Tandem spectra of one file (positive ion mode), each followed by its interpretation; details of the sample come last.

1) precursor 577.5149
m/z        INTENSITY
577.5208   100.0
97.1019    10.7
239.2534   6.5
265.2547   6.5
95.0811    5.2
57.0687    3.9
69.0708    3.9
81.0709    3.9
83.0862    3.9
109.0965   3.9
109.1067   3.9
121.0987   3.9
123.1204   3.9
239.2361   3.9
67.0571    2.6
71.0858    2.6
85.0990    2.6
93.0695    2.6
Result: Best ion formula, uncertain: C37H69O4+. Eluted at 198 s.

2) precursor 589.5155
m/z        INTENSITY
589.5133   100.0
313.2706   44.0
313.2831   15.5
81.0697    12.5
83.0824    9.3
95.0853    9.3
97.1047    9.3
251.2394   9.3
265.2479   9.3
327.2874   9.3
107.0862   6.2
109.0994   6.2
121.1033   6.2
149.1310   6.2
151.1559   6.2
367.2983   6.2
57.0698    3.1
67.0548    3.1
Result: Low-mass fragments fit 107.0862 C8H11+, 95.0853 C7H11+, 81.0697 C6H9+, 67.0548 C5H7+, 57.0698 C4H9+. Formula: undetermined. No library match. Eluted at 198 s.

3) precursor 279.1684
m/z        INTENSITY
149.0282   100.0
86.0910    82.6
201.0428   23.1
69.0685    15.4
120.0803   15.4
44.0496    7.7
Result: Composition C15H23N2O3+; not identified further. This scan alone may not settle the call. Much of the strong signal is not assigned to this ion. Eluted at 200 s.

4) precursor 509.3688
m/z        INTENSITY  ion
184.0744   100.0
97.1020    5.1        C7H13+
171.1030   5.1
Result: Tentatively the lipid SM 20:0;O2 (C25H53N2O6P, [M+H]+). Eluted at 200 s.

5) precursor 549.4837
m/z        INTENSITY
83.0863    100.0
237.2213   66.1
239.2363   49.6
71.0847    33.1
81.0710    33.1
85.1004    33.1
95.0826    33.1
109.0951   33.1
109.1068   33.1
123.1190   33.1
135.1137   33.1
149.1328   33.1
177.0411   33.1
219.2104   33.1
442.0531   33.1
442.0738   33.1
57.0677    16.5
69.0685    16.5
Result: Ion C35H65O4+, likely [M+H-H2O]+ of C35H66O5; structure open. Eluted at 200 s.

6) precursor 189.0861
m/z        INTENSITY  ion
85.0394    100.0      C3H5N2O+ (C4H8O3 lost)
113.0357   47.0       C4H5N2O2+ (C3H8O2 lost)
83.0530    17.8
41.0400    8.9
58.0303    8.9
80.0494    8.9        C5H6N+ (C2H7NO4 lost)
107.0630   8.9
116.0525   8.9
42.0308    4.4
43.0195    4.4
44.0114    4.4
44.0459    4.4
45.0343    4.4        C2H5O+ (C5H8N2O3 lost)
53.0334    4.4
55.0498    4.4
57.0454    4.4        C2H5N2+ (C5H8O4 lost)
59.0474    4.4
69.0452    4.4        C3H5N2+ (C4H8O4 lost)
Result: Best ion formula, uncertain: C7H13N2O4+. Eluted at 200 s.

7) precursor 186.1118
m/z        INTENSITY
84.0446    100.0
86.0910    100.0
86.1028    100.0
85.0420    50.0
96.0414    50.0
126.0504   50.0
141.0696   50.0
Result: Best ion formula, uncertain: C9H16NO3+. Much of the strong signal is not assigned to this ion. Eluted at 201 s.

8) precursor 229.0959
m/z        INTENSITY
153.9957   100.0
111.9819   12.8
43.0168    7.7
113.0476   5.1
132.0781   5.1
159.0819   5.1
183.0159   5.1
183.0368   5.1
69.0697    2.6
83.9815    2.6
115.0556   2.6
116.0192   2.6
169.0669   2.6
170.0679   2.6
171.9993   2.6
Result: Composition C13H13N2O2+; not identified further. This scan alone may not settle the call. Much of the strong signal is not assigned to this ion. The spectrum may be mixed. Eluted at 202 s.

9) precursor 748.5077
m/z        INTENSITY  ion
563.4846   100.0      C32H67O7+ (C7H8NO3P lost)
184.0724   50.0       C5H15NO4P+
563.5079   50.0
549.4728   25.0       C31H65O7+ (C8H10NO3P lost)
Result: Ion C39H75NO10P+, likely [M+H]+ of C39H74NO10P; structure open. Eluted at 204 s.

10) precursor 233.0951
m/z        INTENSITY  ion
116.0117   100.0
130.0735   84.8
113.0432   83.4       C6H9S+ (C3H8N2O3 lost)
72.0822    37.9
74.0025    35.8
84.0446    35.8       C4H6NO+ (C5H11NO2S lost)
87.0258    35.8       C4H7S+ (C5H10N2O3 lost)
130.0879   35.5
58.9923    28.7
79.0542    28.7       C6H7+ (C3H10N2O3S lost)
85.0096    28.7       C4H5S+ (C5H12N2O3 lost)
88.0183    28.7
96.0855    28.7
55.0144    21.5
84.0806    21.5       C5H10N+ (C4H7NO3S lost)
86.9891    21.5       C3H3OS+ (C6H14N2O2 lost)
68.0481    14.3       C4H6N+ (C5H11NO3S lost)
70.0612    14.3
Result: Best ion formula, uncertain: C9H17N2O3S+. Eluted at 206 s.

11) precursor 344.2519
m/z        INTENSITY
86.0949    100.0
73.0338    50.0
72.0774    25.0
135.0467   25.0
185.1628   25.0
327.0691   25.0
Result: Composition C17H34N3O4+; not identified further. This scan alone may not settle the call. Much of the strong signal is not assigned to this ion. The spectrum may be mixed. Eluted at 206 s.

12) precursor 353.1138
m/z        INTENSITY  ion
80.9483    100.0
86.0910    100.0
135.0564   100.0      C7H7N2O+
136.0757   100.0      C8H10NO+
146.0853   100.0
173.0513   100.0
280.0878   100.0
Result: Best ion formula, uncertain: C16H21N2O5S+. This ion alone may not settle the call. Eluted at 207 s.

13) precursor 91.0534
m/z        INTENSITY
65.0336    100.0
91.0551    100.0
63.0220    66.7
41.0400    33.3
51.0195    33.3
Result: Best ion formula, uncertain: C7H7+. Possibly formed in the source. Eluted at 207 s.

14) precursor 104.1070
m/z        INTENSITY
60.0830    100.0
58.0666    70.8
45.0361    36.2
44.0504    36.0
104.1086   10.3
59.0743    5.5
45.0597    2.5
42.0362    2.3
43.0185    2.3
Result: Composition C5H14NO+; not identified further. This scan alone may not settle the call. Much of the strong signal is not assigned to this ion. Eluted at 209 s.

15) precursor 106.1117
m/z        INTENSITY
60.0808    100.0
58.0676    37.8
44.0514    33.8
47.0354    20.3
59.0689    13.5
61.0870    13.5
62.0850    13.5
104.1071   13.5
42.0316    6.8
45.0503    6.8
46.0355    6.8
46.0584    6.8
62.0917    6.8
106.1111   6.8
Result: Low-mass fragments fit 60.0808 C3H10N+. Formula: undetermined. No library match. The spectrum may be mixed. Eluted at 209 s.

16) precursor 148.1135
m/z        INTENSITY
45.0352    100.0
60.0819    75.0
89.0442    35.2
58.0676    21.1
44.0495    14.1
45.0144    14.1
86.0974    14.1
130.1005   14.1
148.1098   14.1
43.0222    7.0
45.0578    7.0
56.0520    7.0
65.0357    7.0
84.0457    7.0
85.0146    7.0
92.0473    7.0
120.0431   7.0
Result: Low-mass fragments fit 44.0495 C2H6N+. Formula: undetermined. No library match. Eluted at 209 s.

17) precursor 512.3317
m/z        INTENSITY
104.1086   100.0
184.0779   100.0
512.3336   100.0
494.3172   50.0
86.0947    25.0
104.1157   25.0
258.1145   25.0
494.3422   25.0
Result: Composition C24H51NO8P+; not identified further. This scan alone may not settle the call. Much of the strong signal is not assigned to this ion. Eluted at 210 s.

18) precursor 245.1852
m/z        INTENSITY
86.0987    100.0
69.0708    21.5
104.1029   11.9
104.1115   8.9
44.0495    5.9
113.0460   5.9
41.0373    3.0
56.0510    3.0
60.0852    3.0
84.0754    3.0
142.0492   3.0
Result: Ion C12H25N2O3+, likely [M+H]+ of C12H24N2O3; structure open. Much of the strong signal is not assigned to this ion. Eluted at 212 s.

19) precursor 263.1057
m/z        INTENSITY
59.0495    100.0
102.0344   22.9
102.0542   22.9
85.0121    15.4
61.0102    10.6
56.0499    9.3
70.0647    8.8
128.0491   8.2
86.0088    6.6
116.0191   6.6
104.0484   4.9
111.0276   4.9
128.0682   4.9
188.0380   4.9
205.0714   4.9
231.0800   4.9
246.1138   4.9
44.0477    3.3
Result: Low-mass fragments fit 128.0491 C9H6N+, 102.0542 C4H8NO2+, 102.0344 C7H4N+, 70.0647 C4H8N+, 59.0495 C3H7O+, 56.0499 C3H6N+. Formula: undetermined. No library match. Eluted at 212 s.

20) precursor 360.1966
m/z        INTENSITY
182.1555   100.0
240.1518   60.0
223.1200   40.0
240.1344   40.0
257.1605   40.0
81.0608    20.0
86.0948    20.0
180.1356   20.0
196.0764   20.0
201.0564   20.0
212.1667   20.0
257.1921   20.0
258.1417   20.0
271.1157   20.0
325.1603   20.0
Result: Mass differences fit H2O + NH3 to 325.1603, C6H12O6 to 180.1356. Formula: undetermined. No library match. Eluted at 213 s.

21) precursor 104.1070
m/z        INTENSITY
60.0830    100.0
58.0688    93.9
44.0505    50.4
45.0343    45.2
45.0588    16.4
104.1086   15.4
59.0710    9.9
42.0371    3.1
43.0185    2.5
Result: Composition C5H14NO+; not identified further. This scan alone may not settle the call. Much of the strong signal is not assigned to this ion. Eluted at 213 s.

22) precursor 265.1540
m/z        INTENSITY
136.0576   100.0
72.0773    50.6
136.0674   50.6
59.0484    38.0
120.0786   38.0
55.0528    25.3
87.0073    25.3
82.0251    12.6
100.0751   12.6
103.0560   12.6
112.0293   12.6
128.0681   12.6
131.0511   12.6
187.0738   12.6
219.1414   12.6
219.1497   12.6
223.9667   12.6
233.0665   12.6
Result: Composition C14H21N2O3+; not identified further. This scan alone may not settle the call. Much of the strong signal is not assigned to this ion. Eluted at 213 s.

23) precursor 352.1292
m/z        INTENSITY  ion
160.0436   100.0      C6H10NO2S+ (C10H12N2O2 lost)
217.0681   80.0       C13H13OS+ (C3H9N3O3 lost)
148.0791   60.0       C6H14NOS+
91.0550    40.0       C7H7+
114.0402   40.0
176.0624   40.0
176.0755   40.0
70.0646    20.0       C4H8N+
148.0637   20.0
152.1040   20.0       C4H14N3O3+
189.0567   20.0       C8H13O3S+ (C8H9N3O lost)
306.2761   20.0
317.0797   20.0
Result: Tentatively Penicillin G, CC1(C)SC2C(NC(=O)Cc3ccccc3)C(=O)N2C1C(=O)O or a related isomer (C16H18N2O4S, [M+NH4]+). Eluted at 214 s.
Chance of each structure: Epicillin, CC1(C)SC2C(NC(=O)C(N)C3=CCC=CC3)C(=O)N2C1C(=O)O as [M+H]+: 0.30; Penicillin G, CC1(C)SC2C(NC(=O)Cc3ccccc3)C(=O)N2C1C(=O)O as [M+NH4]+: 0.19; something else: 0.51

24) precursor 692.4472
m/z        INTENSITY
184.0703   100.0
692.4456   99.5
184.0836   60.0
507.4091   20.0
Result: Best ion formula, uncertain: C35H67NO10P+. This scan alone may not settle the call. Eluted at 214 s.

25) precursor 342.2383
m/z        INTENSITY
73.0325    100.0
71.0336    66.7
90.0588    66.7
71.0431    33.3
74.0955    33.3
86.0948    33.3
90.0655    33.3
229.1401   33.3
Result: Composition C17H32N3O4+; not identified further. This scan alone may not settle the call. Much of the strong signal is not assigned to this ion. The spectrum may be mixed. Eluted at 215 s.

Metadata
Organism or sample type: Homo sapiens
Acquired on: ABI Sciex 6600 TripleTOF
This injection: genotype: wild type; material: Cultured cells; strain: PLC/PRF/5 (PLC) hepatocellular carcinoma cell line; chromatography: HILIC; ACQUITY UPLC BEH Amide (100 x 2.1mm,1.7um)
Dataset: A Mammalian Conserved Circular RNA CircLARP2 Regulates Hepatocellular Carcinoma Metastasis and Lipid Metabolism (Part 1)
